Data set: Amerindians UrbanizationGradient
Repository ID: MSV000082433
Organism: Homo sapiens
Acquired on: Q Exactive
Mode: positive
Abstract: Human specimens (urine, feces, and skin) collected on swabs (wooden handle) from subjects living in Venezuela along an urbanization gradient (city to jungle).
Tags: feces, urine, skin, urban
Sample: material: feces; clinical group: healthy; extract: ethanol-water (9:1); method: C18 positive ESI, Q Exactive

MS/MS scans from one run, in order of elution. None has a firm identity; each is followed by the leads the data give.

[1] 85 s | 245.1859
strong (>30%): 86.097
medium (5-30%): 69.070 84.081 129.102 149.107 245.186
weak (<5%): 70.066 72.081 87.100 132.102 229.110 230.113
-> Tentatively H-Leu-Ile-OH, CCC(C)C(NC(=O)C(N)CC(C)C)C(=O)O or a related isomer (C12H24N2O3, [M+H]+).
Peak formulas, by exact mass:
m/z 245.186 precursor
m/z 149.107 C9H13N2+ (loss of C3H12O3)
m/z 129.102 C6H13N2O+
m/z 86.097 C5H12N+
m/z 84.081 C5H10N+
m/z 69.070 C5H9+
Candidates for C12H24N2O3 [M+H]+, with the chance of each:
H-Leu-Ile-OH, CCC(C)C(NC(=O)C(N)CC(C)C)C(=O)O: 9%
Leucylleucine, CC(C)CC(N)C(=O)NC(CC(C)C)C(=O)O: 5%
H-Ile-Leu-OH, CCC(C)C(N)C(=O)NC(CC(C)C)C(=O)O: 5%
Isoleucylisoleucine, CCC(C)C(N)C(=O)NC(C(=O)O)C(C)CC: 4%
not listed: 77%

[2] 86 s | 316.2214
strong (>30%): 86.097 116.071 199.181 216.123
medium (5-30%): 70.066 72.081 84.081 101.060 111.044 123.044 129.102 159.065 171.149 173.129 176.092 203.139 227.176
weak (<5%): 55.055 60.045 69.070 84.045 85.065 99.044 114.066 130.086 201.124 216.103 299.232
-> Best ion formula, uncertain: C15H30N3O4+. A better scan would help confirm this.
Peak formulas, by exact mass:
m/z 227.176 C12H23N2O2+ (loss of C3H7NO2)
m/z 216.123 C10H18NO4+
m/z 203.139 C9H19N2O3+
m/z 199.181 C11H23N2O+
m/z 176.092 C7H14NO4+
m/z 173.129 C8H17N2O2+
m/z 171.149 C9H19N2O+
m/z 159.065 C7H11O4+
m/z 129.102 C6H13N2O+
m/z 123.044 C7H7O2+
m/z 116.071 C5H10NO2+
m/z 111.044 C6H7O2+
m/z 101.060 C5H9O2+
m/z 86.097 C5H12N+
m/z 84.081 C5H10N+
m/z 84.045 C4H6NO+
m/z 72.081 C4H10N+
m/z 70.066 C4H8N+

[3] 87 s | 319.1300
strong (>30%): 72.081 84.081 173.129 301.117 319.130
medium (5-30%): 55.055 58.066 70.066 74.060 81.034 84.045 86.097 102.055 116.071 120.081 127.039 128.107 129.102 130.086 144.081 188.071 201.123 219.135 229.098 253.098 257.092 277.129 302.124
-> Candidate ion formulas, none certain: C16H19N2O5+ (96% of fragment height). Top candidate: [M+H]+ of C16H18N2O5. Assuming C16H19N2O5+: fragment formulas: 301.117 C16H17N2O4+, 257.092 C14H13N2O3+, 253.098 C15H13N2O2+, 229.098 C13H13N2O2+, 188.071 C11H10NO2+, 144.081 C10H10N+, 130.086 C6H12NO2+, 129.102 C6H13N2O+, 128.107 C7H14NO+, 127.039 C6H7O3+, 120.081 C8H10N+, 116.071 C5H10NO2+, 102.055 C4H8NO2+, 86.097 C5H12N+, 84.081 C5H10N+, 84.045 C4H6NO+, 81.034 C5H5O+, 74.060 C3H8NO+, 72.081 C4H10N+, 70.066 C4H8N+, 58.066 C3H8N+, 55.055 C4H7+.

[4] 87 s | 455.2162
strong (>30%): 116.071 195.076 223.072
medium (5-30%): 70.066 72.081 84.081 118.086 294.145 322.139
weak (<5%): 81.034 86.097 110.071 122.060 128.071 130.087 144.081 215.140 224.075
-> Candidate ion formulas, none certain: C25H31N2O6+ (94% of fragment height). Top candidate: [M+H]+ of C25H30N2O6. Assuming C25H31N2O6+: assigned ions: 223.072 C10H11N2O4+, 215.140 C10H19N2O3+, 195.076 C9H11N2O3+, 130.087 C6H12NO2+, 118.086 C5H12NO2+, 116.071 C5H10NO2+, 84.081 C5H10N+, 72.081 C4H10N+, 70.066 C4H8N+.

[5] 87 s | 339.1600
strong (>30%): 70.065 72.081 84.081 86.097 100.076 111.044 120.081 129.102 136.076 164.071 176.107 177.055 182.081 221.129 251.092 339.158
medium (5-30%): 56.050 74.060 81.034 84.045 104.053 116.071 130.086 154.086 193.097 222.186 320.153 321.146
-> Small ions: 120.081 C8H10N+, 116.071 C5H10NO2+, 86.097 C5H12N+, 84.081 C5H10N+, 84.045 C4H6NO+, 74.060 C3H8NO+, 72.081 C4H10N+, 70.065 C4H8N+, 56.050 C3H6N+.

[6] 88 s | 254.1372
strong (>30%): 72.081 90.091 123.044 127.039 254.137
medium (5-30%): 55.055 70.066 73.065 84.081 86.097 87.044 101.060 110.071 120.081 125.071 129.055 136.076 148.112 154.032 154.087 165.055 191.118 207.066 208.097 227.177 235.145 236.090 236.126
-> Best ion formula, uncertain: C13H20NO4+.
Peak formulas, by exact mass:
m/z 254.137 precursor
m/z 236.126 C13H18NO3+ (loss of H2O)
m/z 208.097 C11H14NO3+ (loss of C2H6O)
m/z 165.055 C9H9O3+ (loss of C4H11NO)
m/z 154.087 C8H12NO2+
m/z 148.112 C10H14N+
m/z 136.076 C8H10NO+
m/z 129.055 C6H9O3+
m/z 127.039 C6H7O3+
m/z 123.044 C7H7O2+
m/z 120.081 C8H10N+
m/z 101.060 C5H9O2+
m/z 90.091 C4H12NO+
m/z 87.044 C4H7O2+
m/z 86.097 C5H12N+
m/z 84.081 C5H10N+
m/z 73.065 C4H9O+
m/z 72.081 C4H10N+
m/z 70.066 C4H8N+
m/z 55.055 C4H7+
Candidates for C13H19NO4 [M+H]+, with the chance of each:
CCN(CCO)C(=O)CCc1ccc(O)c(O)c1: 5%
2-(dimethylamino)ethyl 2-(4-methoxyphenoxy)acetate, COc1ccc(OCC(=O)OCCN(C)C)cc1: 5%
not listed: 90%

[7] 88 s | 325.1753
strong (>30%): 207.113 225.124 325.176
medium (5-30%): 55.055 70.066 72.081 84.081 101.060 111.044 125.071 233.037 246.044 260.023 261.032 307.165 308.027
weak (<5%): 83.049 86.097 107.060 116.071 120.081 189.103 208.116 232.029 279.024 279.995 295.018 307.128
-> C16H25N2O5+; most likely C16H24N2O5 as [M+H]+. No structure assigned. A better scan would help confirm this.
Peak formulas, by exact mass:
m/z 325.176 precursor
m/z 307.165 C16H23N2O4+ (loss of H2O)
m/z 225.124 C11H17N2O3+
m/z 207.113 C11H15N2O2+
m/z 189.103 C11H13N2O+
m/z 125.071 C6H9N2O+
m/z 120.081 C8H10N+
m/z 116.071 C5H10NO2+
m/z 111.044 C6H7O2+
m/z 107.060 C6H7N2+
m/z 101.060 C5H9O2+
m/z 86.097 C5H12N+
m/z 84.081 C5H10N+
m/z 83.049 C5H7O+
m/z 72.081 C4H10N+
m/z 70.066 C4H8N+
m/z 55.055 C4H7+

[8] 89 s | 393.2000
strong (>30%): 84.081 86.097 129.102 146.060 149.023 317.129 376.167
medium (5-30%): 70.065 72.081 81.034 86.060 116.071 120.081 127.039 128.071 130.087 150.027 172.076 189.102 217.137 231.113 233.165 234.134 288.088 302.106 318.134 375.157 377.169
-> Small ions: 120.081 C8H10N+, 116.071 C5H10NO2+, 86.097 C5H12N+, 86.060 C4H8NO+, 84.081 C5H10N+, 72.081 C4H10N+, 70.065 C4H8N+.

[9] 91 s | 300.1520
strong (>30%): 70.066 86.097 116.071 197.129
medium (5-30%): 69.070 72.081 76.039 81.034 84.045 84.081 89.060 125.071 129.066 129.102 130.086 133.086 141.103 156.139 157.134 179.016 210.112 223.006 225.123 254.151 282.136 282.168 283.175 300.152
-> Small ions: 116.071 C5H10NO2+, 89.060 C4H9O2+, 86.097 C5H12N+, 84.081 C5H10N+, 84.045 C4H6NO+, 76.039 C2H6NO2+, 72.081 C4H10N+, 70.066 C4H8N+, 69.070 C5H9+.

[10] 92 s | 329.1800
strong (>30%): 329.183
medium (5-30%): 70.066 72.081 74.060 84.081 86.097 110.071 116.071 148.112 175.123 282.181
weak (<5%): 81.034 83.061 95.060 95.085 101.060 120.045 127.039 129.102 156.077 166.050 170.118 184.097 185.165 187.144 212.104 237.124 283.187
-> Small ions: 148.112 C10H14N+, 116.071 C5H10NO2+, 95.085 C7H11+, 95.060 C5H7N2+, 86.097 C5H12N+, 84.081 C5H10N+, 83.061 C4H7N2+, 74.060 C3H8NO+, 72.081 C4H10N+, 70.066 C4H8N+.

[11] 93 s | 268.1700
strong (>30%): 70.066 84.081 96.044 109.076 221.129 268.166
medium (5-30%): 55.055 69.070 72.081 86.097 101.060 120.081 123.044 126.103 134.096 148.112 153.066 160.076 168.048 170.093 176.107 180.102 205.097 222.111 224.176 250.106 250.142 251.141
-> Small ions: 148.112 C10H14N+, 134.096 C9H12N+, 120.081 C8H10N+, 86.097 C5H12N+, 84.081 C5H10N+, 72.081 C4H10N+, 70.066 C4H8N+, 69.070 C5H9+, 55.055 C4H7+.

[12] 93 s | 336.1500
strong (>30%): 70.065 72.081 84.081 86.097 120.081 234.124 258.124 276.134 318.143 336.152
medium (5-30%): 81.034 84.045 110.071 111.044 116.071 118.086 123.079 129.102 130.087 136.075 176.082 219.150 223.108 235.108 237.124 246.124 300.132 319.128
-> Small ions: 120.081 C8H10N+, 118.086 C5H12NO2+, 116.071 C5H10NO2+, 86.097 C5H12N+, 84.081 C5H10N+, 84.045 C4H6NO+, 72.081 C4H10N+, 70.065 C4H8N+.

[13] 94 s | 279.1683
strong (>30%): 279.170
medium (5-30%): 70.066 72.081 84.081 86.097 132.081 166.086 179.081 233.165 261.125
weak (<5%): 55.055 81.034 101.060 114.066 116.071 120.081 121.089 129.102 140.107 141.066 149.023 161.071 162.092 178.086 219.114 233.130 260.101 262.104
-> Candidate ion formulas, none certain: C15H23N2O3+ (87% of fragment height). Top candidate: [M+H]+ of C15H22N2O3. Assuming C15H23N2O3+: peaks explained: 233.165 C14H21N2O+, 233.130 C13H17N2O2+, 219.114 C12H15N2O2+, 179.081 C9H11N2O2+, 178.086 C10H12NO2+, 166.086 C9H12NO2+, 162.092 C10H12NO+, 161.071 C9H9N2O+, 149.023 C8H5O3+, 141.066 C6H9N2O2+, 140.107 C8H14NO+, 132.081 C9H10N+, 129.102 C6H13N2O+, 120.081 C8H10N+, 116.071 C5H10NO2+, 101.060 C5H9O2+, 86.097 C5H12N+, 84.081 C5H10N+, 81.034 C5H5O+, 72.081 C4H10N+, 70.066 C4H8N+, 55.055 C4H7+. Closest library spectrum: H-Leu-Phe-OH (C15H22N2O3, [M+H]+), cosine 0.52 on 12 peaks; too weak to name it.

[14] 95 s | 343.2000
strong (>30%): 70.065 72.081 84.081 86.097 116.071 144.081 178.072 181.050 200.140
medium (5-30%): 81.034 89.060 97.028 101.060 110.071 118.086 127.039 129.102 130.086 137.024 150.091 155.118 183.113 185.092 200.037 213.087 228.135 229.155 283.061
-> C15H27N4O5+; most likely C15H26N4O5 as [M+H]+. No structure assigned.
Peak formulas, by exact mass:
m/z 229.155 C11H21N2O3+
m/z 228.135 C10H18N3O3+
m/z 213.087 C9H13N2O4+
m/z 200.140 C9H18N3O2+
m/z 185.092 C8H13N2O3+
m/z 183.113 C9H15N2O2+
m/z 178.072 C9H10N2O2+•
m/z 155.118 C8H15N2O+
m/z 150.091 C9H12NO+
m/z 144.081 C10H10N+
m/z 137.024 C7H5O3+
m/z 130.086 C6H12NO2+
m/z 129.102 C6H13N2O+
m/z 127.039 C6H7O3+
m/z 118.086 C5H12NO2+
m/z 116.071 C5H10NO2+
m/z 110.071 C5H8N3+
m/z 101.060 C5H9O2+
m/z 97.028 C5H5O2+
m/z 89.060 C4H9O2+
m/z 86.097 C5H12N+
m/z 84.081 C5H10N+
m/z 81.034 C5H5O+
m/z 72.081 C4H10N+
m/z 70.065 C4H8N+

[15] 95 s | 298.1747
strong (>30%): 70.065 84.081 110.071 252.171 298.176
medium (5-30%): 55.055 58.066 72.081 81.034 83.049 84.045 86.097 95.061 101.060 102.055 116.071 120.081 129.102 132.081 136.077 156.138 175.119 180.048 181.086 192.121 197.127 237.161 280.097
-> Precursor loses CH2O2 to 252.171. Candidate ion formulas, none certain: C14H24N3O4+ (86% of fragment height). Top candidate: [M+H]+ of C14H23N3O4. Assuming C14H24N3O4+: fragments: 252.171 C13H22N3O2+, 237.161 C13H21N2O2+, 197.127 C10H17N2O2+, 181.086 C10H13O3+, 156.138 C9H18NO+, 136.077 C8H10NO+, 132.081 C9H10N+, 129.102 C6H13N2O+, 120.081 C8H10N+, 116.071 C5H10NO2+, 110.071 C5H8N3+, 102.055 C4H8NO2+, 101.060 C5H9O2+, 95.061 C5H7N2+, 86.097 C5H12N+, 84.081 C5H10N+, 84.045 C4H6NO+, 83.049 C5H7O+, 81.034 C5H5O+, 72.081 C4H10N+, 70.065 C4H8N+, 58.066 C3H8N+, 55.055 C4H7+. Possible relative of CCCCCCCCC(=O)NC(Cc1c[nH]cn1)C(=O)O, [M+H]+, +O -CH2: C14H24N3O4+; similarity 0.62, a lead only.

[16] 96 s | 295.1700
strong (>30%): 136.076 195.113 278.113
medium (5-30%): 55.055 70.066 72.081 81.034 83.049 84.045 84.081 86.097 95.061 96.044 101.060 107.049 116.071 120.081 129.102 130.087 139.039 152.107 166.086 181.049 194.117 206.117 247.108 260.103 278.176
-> Small ions: 120.081 C8H10N+, 116.071 C5H10NO2+, 95.061 C5H7N2+, 86.097 C5H12N+, 84.081 C5H10N+, 84.045 C4H6NO+, 72.081 C4H10N+, 70.066 C4H8N+, 55.055 C4H7+.

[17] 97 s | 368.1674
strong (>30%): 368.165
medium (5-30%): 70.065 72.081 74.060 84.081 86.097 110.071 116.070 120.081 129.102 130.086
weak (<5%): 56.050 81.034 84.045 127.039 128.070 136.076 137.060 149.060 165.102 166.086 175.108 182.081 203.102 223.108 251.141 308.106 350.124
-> Small ions: 120.081 C8H10N+, 116.070 C5H10NO2+, 86.097 C5H12N+, 84.081 C5H10N+, 84.045 C4H6NO+, 74.060 C3H8NO+, 72.081 C4H10N+, 70.065 C4H8N+, 56.050 C3H6N+. Candidate ion formulas, none certain: C13H26N3O9+ (89% of fragment height).

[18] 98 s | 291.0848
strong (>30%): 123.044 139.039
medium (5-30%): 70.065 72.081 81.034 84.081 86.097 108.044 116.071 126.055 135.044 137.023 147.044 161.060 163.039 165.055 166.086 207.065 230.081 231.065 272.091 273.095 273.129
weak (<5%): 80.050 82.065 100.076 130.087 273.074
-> Small ions: 116.071 C5H10NO2+, 86.097 C5H12N+, 84.081 C5H10N+, 72.081 C4H10N+, 70.065 C4H8N+.

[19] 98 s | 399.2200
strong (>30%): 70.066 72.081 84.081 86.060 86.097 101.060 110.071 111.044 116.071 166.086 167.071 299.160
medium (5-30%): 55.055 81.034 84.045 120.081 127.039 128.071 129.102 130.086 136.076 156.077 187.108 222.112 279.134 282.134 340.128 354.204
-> Small ions: 120.081 C8H10N+, 116.071 C5H10NO2+, 86.097 C5H12N+, 86.060 C4H8NO+, 84.081 C5H10N+, 84.045 C4H6NO+, 72.081 C4H10N+, 70.066 C4H8N+, 55.055 C4H7+.
